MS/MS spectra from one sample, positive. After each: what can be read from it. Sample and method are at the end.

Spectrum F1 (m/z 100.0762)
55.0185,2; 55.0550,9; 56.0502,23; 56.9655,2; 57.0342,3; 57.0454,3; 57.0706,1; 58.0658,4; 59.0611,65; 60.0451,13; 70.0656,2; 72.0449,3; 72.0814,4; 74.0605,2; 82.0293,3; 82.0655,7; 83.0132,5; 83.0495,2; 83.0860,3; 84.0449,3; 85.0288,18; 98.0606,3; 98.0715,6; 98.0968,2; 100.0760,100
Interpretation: Composition C5H10NO+; not identified further. Elutes at 184 s.

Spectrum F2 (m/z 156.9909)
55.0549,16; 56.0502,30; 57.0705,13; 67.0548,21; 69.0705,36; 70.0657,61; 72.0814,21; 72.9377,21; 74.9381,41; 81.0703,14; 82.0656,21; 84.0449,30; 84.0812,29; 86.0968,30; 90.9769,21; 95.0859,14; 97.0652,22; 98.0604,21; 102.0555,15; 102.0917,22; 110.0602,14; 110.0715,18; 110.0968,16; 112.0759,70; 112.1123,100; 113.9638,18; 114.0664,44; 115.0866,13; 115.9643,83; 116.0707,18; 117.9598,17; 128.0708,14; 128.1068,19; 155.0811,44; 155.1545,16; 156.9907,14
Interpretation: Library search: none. Formula: undetermined. Elutes at 181 s.

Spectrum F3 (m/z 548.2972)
55.0549,7 C4H7+; 57.0341,3; 57.0706,19 C4H9+; 60.0815,9 C3H10N+; 67.0548,12 C5H7+; 69.0703,10 C5H9+; 71.0736,6; 71.0861,14 C5H11+; 79.0547,6 C6H7+; 81.0704,9 C6H9+; 83.0860,5 C6H11+; 85.1016,9 C6H13+; 86.0968,29 C5H12N+; 89.0601,5 C4H9O2+; 93.0701,5 C7H9+; 95.0858,14 C7H11+; 97.1016,5 C7H13+; 104.1072,100 C5H14NO+; 105.1103,8; 110.0215,3; 120.9661,19; 124.9999,5; 146.9815,12 C2H5NaO4P+; 184.0733,24; 195.0027,7 C3H9NaO6P+; 207.9980,32 C3H8NNaO6P+; 264.2678,5; 341.3042,20; 342.3075,6; 443.2535,14 C21H41NaO6P+; 461.2627,28; 462.2637,9; 487.2787,28; 488.2812,11; 546.3521,17; 548.2941,33 C24H48NNaO9P+ precursor
Interpretation: Likely the lipid LPS 18:0 (C24H48NO9P, [M+Na]+). Elutes at 182 s.

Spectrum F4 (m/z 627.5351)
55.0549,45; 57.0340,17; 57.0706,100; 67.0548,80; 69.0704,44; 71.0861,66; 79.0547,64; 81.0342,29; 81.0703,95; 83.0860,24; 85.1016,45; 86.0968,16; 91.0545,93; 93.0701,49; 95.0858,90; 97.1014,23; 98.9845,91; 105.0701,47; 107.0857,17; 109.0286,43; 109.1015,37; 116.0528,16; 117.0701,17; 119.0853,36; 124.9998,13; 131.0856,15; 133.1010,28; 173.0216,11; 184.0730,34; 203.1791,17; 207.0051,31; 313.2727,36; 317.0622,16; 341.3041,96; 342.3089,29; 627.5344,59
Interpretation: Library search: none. Formula: undetermined. Fragments with one fitting formula: 133.1010 C10H13+, 131.0856 C10H11+, 119.0853 C9H11+, 117.0701 C9H9+, 109.1015 C8H13+, 109.0286 C6H5O2+, 107.0857 C8H11+, 105.0701 C8H9+, 97.1014 C7H13+, 95.0858 C7H11+, 93.0701 C7H9+, 91.0545 C7H7+, 86.0968 C5H12N+, 85.1016 C6H13+, 83.0860 C6H11+, 81.0703 C6H9+, 79.0547 C6H7+, 71.0861 C5H11+, 69.0704 C5H9+, 67.0548 C5H7+, 57.0340 C3H5O+. Often a marker: 91.0545 (benzyl or tropylium); isomers are possible. Elutes at 185 s.

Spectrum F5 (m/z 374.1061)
55.0548,5 C4H7+; 57.0340,3; 57.0705,12 C4H9+; 67.0546,12 C5H7+; 69.0703,10 C5H9+; 69.9443,10; 69.9484,5; 70.0654,3; 71.0861,5 C5H11+; 72.0813,8 C4H10N+; 79.0547,5 C6H7+; 81.0703,13 C6H9+; 83.0859,5 C6H11+; 91.0544,4; 93.0702,4; 95.0857,21 C7H11+; 97.1014,3; 105.0702,4 C8H9+; 107.0856,4 C8H11+; 109.1012,8 C8H13+; 123.1170,2; 133.1009,4; 135.1167,3; 137.0457,100 C4H9O5+; 143.0309,3; 159.1161,3; 171.0137,3; 184.0727,5; 283.2621,12; 296.0743,19 C11H15NNaO7+ (C2H6O3 lost); 314.0840,15; 343.0803,3; 356.0938,47; 357.0974,4; 372.3460,8; 374.1049,69 C13H21NNaO10+ precursor
Interpretation: Likely formula C13H21NO10 ([M+Na]+, ion C13H21NNaO10+). This ion alone may not settle the call. Elutes at 182 s.

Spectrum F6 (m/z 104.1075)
53.0392,2; 56.0501,5 C3H6N+ (C2H8O lost); 56.9653,2; 58.0658,59 C3H8N+ (C2H6O lost); 59.0691,2; 60.0451,50 C2H6NO+ (C3H8 lost); 60.0815,25 C3H10N+ (C2H4O lost); 61.0114,4; 61.0403,2; 62.0607,2; 62.9297,2; 69.0341,5; 74.0606,3 C3H8NO+ (C2H6 lost); 79.0547,4; 85.0289,9; 86.0324,3; 86.0605,9; 86.0968,2; 87.0445,18; 87.0683,2; 88.0397,6; 95.0496,1; 102.0553,2; 102.0917,13; 102.1283,4; 104.1073,100 C5H14NO+ precursor
Interpretation: Best ion formula, uncertain: C5H14NO+. Elutes at 181 s.

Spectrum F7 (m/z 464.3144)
55.0549,23 C4H7+; 56.0502,13 C3H6N+; 57.0706,12 C4H9+; 58.0658,10 C3H8N+; 62.0605,7 C2H8NO+; 67.0548,28 C5H7+; 69.0704,26 C5H9+; 70.0657,19 C4H8N+; 71.0860,5 C5H11+; 79.0547,6 C6H7+; 81.0703,30 C6H9+; 82.0654,9 C5H8N+; 83.0860,12 C6H11+; 84.0812,38 C5H10N+; 93.0701,7 C7H9+; 95.0858,27 C7H11+; 97.1014,9 C7H13+; 98.0967,7 C6H12N+; 98.9845,27 H4O4P+; 107.0857,5 C8H11+; 109.1014,11 C8H13+; 112.1125,10 C7H14N+; 129.1385,6; 155.0100,18 C3H8O5P+; 173.0206,12 C3H10O6P+; 292.2992,97; 293.3030,20; 294.3147,16; 310.3101,74; 311.3134,19; 312.3250,8; 390.2773,7 C20H41NO4P+ (C3H6O2 lost); 446.3021,54; 447.3064,14; 448.3154,7; 464.3123,100 C23H47NO6P+ precursor
Interpretation: Likely formula C23H46NO6P ([M+H]+, ion C23H47NO6P+). Likely class: Glycerophospholipids. Elutes at 179 s.
Structure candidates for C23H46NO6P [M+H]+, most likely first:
CCCCCC=CCC=CCCCCCCCCNCCOP(=O)(O)OCC(O)CO (in silico) 0.13
not listed 0.87

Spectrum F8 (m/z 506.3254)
55.0549,21 C4H7+; 57.0341,13 C3H5O+; 57.0705,8 C4H9+; 62.0607,5 C2H8NO+; 67.0548,39 C5H7+; 69.0704,24 C5H9+; 71.0861,6 C5H11+; 79.0548,15 C6H7+; 81.0703,40 C6H9+; 83.0859,15 C6H11+; 85.1018,4; 86.0969,5 C5H12N+; 88.0396,20 C3H6NO2+; 91.0547,7 C7H7+; 93.0702,12 C7H9+; 95.0859,36 C7H11+; 96.0890,5; 97.1015,9 C7H13+; 98.9845,6 H4O4P+; 104.1074,8 C5H14NO+; 105.0703,6 C8H9+; 107.0857,7 C8H11+; 109.1013,16 C8H13+; 120.9663,4; 121.1011,7 C9H13+; 124.9999,4 C2H6O4P+; 135.1167,4 C10H15+; 155.0102,7 C3H8O5P+; 184.0736,6 C5H15NO4P+; 195.0033,9; 363.2886,9; 364.2924,17; 365.3044,100; 366.3075,21; 367.2814,8; 462.2649,8
Interpretation: Composition C25H49NO7P+; not identified further. Elutes at 179 s.

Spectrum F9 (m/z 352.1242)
55.0550,16 C4H7+; 57.0705,19 C4H9+; 60.0451,25 C2H6NO+; 67.0547,32 C5H7+; 69.0704,20 C5H9+; 71.0860,14 C5H11+; 72.0814,27 C4H10N+; 79.0547,14 C6H7+; 81.0339,7 C5H5O+; 81.0704,27 C6H9+; 83.0860,8 C6H11+; 85.0287,15 C4H5O2+; 86.0967,13 C5H12N+; 95.0494,16 C6H7O+; 95.0858,21 C7H11+; 96.0444,10 C5H6NO+; 109.1015,18 C8H13+; 110.0602,8 C6H8NO+; 112.0396,17 C5H6NO2+; 121.0284,71 C7H5O2+; 123.0437,14 C7H7O2+; 132.9873,15; 138.0547,7 C7H8NO2+; 150.0547,15 C8H8NO2+; 151.0389,22 C8H7O3+; 167.0338,37 C8H7O4+; 178.0495,8 C9H8NO3+; 179.0342,25 C9H7O4+; 184.0744,23 C9H12O4+•; 196.0604,14; 197.0448,22; 214.0713,13 C9H12NO5+; 232.0813,8 C9H14NO6+; 274.0916,100; 275.0955,15; 334.1122,18
Interpretation: Likely formula C13H21NO10 ([M+H]+, ion C13H22NO10+). Elutes at 180 s.
Structure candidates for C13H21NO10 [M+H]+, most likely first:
N-Acetyl-9-O-acetylneuraminic acid, CC(=O)NC1C(O)CC(O)(C(=O)O)OC1C(O)C(O)COC(C)=O 0.12
CC(=O)NC1C(OC(C)=O)CC(O)(C(=O)O)OC1C(O)C(O)CO 0.10
7-O-Acetyl-N-acetylneuraminic acid, CC(=O)NC1C(O)CC(O)(C(=O)O)OC1C(OC(C)=O)C(O)CO 0.04
CC(=O)NC1C(O)CC(OC(C)=O)(C(=O)O)OC1C(O)C(O)CO 0.03
not listed 0.71

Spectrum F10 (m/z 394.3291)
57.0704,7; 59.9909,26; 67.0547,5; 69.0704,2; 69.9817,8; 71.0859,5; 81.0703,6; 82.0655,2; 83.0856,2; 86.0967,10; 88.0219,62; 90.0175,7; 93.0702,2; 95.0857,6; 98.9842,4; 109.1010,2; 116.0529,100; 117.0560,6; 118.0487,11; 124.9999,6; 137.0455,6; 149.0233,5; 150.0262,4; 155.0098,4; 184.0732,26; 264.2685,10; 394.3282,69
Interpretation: Composition C22H45NNaO3+; not identified further. This ion alone may not settle the call. Some main peaks are unassigned, so the spectrum may be mixed. Elutes at 182 s.

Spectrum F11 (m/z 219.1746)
55.0547,2 C4H7+; 57.0706,30 C4H9+; 58.0737,1; 67.0549,2 C5H7+; 69.0702,1 C5H9+; 72.0812,2; 79.0546,2 C6H7+; 81.0704,3 C6H9+; 84.0813,1; 90.0553,1; 91.0545,2 C7H7+; 93.0701,2 C7H9+; 95.0858,2 C7H11+; 105.0703,3 C8H9+; 107.0857,2 C8H11+; 109.1012,1; 112.1122,2; 119.0858,3 C9H11+; 120.0810,1; 121.1011,2 C9H13+ (C6H10O lost); 123.0808,2 C8H11O+ (C7H12 lost); 129.1385,1; 131.0855,1; 133.1011,2 C10H13+ (C5H10O lost); 135.0800,2 C9H11O+ (C6H12 lost); 135.1165,2 C10H15+ (C5H8O lost); 145.1015,1; 146.1087,1; 161.1322,2 C12H17+ (C3H6O lost); 163.1116,6 C11H15O+ (C4H8 lost); 177.1274,2 C12H17O+ (C3H6 lost); 203.1428,6 C14H19O+ (CH4 lost); 204.1469,1; 219.1740,100 C15H23O+ precursor
Interpretation: [M+H-H2O]+ of C15H24O2; best candidate, uncertain: 3,5-Di-tert-butyl-4-hydroxybenzyl alcohol, CC(C)(C)c1cc(CO)cc(C(C)(C)C)c1O. Elutes at 184 s.
Structure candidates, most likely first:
3,5-Di-tert-butyl-4-hydroxybenzyl alcohol, CC(C)(C)c1cc(CO)cc(C(C)(C)C)c1O as [M+H-H2O]+ 0.52
C=C1C=C(C(C)(C)C)C(=O)C(C(C)(C)C)=C1 as [M+H]+ 0.05
not listed 0.43

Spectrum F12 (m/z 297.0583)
55.0550,7 C4H7+; 57.0706,14 C4H9+; 59.9909,22 CH2NS+; 67.0548,10 C5H7+; 69.0705,9 C5H9+; 71.0861,6 C5H11+; 72.0812,8 C4H10N+; 79.0548,4; 81.0704,12 C6H9+; 83.0860,7 C6H11+; 85.1015,3; 88.0219,53 C3H6NS+; 91.0545,4; 93.0703,6 C7H9+; 95.0858,12 C7H11+; 97.0654,2; 97.1015,4 C7H13+; 105.0703,4; 107.0855,5 C8H11+; 109.1013,6 C8H13+; 116.0530,100 C5H10NS+; 117.0563,4; 121.1013,5 C9H13+; 123.1171,3; 135.1172,4; 136.0618,7; 148.0248,22; 256.2628,6; 279.2322,6
Interpretation: Best ion formula, uncertain: C9H17N2O5S2+. The call may need more than this one scan. Elutes at 178 s.

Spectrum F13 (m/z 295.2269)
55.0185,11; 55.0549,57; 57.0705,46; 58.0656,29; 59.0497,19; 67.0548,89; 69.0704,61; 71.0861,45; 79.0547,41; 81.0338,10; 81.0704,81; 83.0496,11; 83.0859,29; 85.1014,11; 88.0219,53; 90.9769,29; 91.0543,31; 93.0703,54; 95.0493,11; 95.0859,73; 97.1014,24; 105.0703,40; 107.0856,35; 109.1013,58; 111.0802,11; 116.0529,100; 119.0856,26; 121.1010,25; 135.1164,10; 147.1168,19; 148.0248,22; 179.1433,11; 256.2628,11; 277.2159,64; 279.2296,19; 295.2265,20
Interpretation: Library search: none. Formula: undetermined. Neutral losses: H2O to 277.2159. Fragments with one fitting formula: 147.1168 C11H15+, 121.1010 C9H13+, 119.0856 C9H11+, 111.0802 C7H11O+, 109.1013 C8H13+, 107.0856 C8H11+, 105.0703 C8H9+, 97.1014 C7H13+, 95.0859 C7H11+, 95.0493 C6H7O+, 93.0703 C7H9+, 91.0543 C7H7+, 85.1014 C6H13+, 83.0859 C6H11+, 83.0496 C5H7O+, 81.0704 C6H9+, 81.0338 C5H5O+, 79.0547 C6H7+, 71.0861 C5H11+, 69.0704 C5H9+, 67.0548 C5H7+, 59.0497 C3H7O+, 58.0656 C3H8N+. Often a marker: 91.0543 (benzyl or tropylium); isomers are possible. Elutes at 183 s.

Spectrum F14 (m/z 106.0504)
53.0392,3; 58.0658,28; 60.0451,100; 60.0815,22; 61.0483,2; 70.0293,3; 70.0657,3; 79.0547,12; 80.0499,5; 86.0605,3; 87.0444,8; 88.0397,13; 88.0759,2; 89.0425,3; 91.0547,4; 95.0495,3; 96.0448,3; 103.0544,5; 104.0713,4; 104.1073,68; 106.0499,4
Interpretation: [M+H]+ of C3H7NO3; best candidate, uncertain: SERINE, NC(CO)C(=O)O. Elutes at 179 s.

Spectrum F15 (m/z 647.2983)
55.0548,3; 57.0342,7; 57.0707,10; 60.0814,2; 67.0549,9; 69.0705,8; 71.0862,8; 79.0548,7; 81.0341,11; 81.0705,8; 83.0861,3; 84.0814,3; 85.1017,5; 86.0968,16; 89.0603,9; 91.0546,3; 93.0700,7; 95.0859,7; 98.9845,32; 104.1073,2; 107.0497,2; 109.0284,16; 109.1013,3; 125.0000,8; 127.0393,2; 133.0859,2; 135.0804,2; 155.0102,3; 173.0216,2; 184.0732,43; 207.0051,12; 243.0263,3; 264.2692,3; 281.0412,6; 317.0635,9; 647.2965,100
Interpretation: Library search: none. Formula: undetermined. Fragments with one fitting formula: 109.1013 C8H13+, 109.0284 C6H5O2+, 107.0497 C7H7O+, 95.0859 C7H11+, 93.0700 C7H9+, 91.0546 C7H7+, 89.0603 C4H9O2+, 86.0968 C5H12N+, 85.1017 C6H13+, 84.0814 C5H10N+, 83.0861 C6H11+, 81.0705 C6H9+, 81.0341 C5H5O+, 79.0548 C6H7+, 71.0862 C5H11+, 69.0705 C5H9+, 67.0549 C5H7+, 55.0548 C4H7+. Often a marker: 89.0603 (polyethylene glycol unit); isomers are possible. Elutes at 187 s.

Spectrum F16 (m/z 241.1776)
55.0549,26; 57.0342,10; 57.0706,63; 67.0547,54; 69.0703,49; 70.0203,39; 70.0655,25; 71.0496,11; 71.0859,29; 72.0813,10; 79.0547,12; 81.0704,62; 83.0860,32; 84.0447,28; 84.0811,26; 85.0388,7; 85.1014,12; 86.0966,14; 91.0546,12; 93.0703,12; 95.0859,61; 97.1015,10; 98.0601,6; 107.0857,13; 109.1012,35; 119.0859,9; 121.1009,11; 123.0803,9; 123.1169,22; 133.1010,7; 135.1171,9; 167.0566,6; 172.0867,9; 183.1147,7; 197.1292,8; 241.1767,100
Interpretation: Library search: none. Formula: undetermined. Fragments with one fitting formula: 85.1014 C6H13+, 71.0859 C5H11+. Elutes at 178 s.

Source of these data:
Instrument: Q Exactive Plus
Method: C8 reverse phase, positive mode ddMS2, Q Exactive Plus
Run type: blank
Study: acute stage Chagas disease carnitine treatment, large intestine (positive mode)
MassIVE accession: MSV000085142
